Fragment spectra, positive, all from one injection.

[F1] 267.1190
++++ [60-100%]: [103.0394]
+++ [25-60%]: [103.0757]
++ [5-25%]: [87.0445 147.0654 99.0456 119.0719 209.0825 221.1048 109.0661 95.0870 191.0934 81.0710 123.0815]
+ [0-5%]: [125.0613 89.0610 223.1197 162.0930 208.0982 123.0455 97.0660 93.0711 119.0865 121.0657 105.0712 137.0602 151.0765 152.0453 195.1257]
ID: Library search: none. Formula: undetermined. By mass alone: 103.0757 C5H11O2+, 103.0394 C4H7O3+, 87.0445 C4H7O2+. Eluted at 1.2 min.

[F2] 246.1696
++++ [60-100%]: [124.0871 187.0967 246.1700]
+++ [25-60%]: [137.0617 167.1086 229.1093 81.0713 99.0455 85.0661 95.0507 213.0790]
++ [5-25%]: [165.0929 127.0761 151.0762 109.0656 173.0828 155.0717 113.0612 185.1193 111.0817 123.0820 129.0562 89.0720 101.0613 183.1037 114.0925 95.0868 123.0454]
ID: Tentative composition C12H24NO4+. Eluted at 1.2 min.

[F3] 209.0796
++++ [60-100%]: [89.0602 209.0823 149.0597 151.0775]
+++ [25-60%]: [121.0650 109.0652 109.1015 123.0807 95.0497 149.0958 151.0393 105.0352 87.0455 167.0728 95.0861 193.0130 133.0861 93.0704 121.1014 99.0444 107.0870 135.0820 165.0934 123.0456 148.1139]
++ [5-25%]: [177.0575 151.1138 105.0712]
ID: Tentative composition C11H13O4+. A better scan would help confirm this. Eluted at 1.2 min.

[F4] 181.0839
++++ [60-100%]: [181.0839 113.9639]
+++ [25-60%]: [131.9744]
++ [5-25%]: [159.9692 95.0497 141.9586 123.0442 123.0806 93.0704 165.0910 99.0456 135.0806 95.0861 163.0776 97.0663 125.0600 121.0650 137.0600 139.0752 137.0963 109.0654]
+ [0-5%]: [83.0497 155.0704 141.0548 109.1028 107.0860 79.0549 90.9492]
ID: Tentative composition C8H14NaO3+. The call may need more than this one scan. Eluted at 1.2 min.

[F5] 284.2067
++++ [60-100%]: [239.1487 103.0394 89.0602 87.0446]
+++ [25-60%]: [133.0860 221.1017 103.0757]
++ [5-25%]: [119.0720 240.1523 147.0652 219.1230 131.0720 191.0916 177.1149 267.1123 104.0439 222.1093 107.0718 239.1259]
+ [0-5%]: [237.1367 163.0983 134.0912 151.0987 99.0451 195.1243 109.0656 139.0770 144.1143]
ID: Likely formula C12H26O6 ([M+NH4]+, ion C12H30NO6+). Eluted at 1.3 min.
Peak assignments: m/z 87.0446 C4H7O2+; m/z 89.0602 C4H9O2+; m/z 103.0394 C4H7O3+; m/z 103.0757 C5H11O2+; m/z 147.0652 C6H11O4+; m/z 239.1487 C10H23O6+ (C2H7N lost)

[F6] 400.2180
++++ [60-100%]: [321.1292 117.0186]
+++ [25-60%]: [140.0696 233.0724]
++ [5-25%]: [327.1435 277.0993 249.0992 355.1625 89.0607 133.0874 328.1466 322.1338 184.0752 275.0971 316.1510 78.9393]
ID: Tentative composition C16H34NO10+. A better scan would help confirm this. Eluted at 1.2 min.

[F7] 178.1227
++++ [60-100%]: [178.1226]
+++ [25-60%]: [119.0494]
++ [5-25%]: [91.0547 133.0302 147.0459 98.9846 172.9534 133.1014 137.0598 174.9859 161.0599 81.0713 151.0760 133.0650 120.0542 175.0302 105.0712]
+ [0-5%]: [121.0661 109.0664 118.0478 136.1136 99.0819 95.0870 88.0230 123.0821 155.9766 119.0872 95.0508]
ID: Ion formula C11H16NO+; adduct and structure open. Eluted at 1.2 min.

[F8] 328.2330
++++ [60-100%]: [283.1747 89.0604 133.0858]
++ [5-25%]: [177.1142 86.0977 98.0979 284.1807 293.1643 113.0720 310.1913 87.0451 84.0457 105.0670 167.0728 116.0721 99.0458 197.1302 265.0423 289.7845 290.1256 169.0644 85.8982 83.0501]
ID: Tentative composition C14H34NO7+. Class: Organooxygen compounds. A better scan would help confirm this. Eluted at 1.2 min.
Peak assignments: m/z 83.0501 C5H7O+; m/z 87.0451 C4H7O2+; m/z 89.0604 C4H9O2+; m/z 177.1142 C11H15NO+•; m/z 283.1747 C12H27O7+ (C2H7N lost)

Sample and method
Listed for the study as a whole: Homo sapiens, environmental samples
Mass spectrometer: Orbitrap (Q-Exactive)
Preparation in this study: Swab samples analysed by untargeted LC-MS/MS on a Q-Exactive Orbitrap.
Study design: Runs are organised into five groups on two plates, with blanks and QC runs.
Material: swab
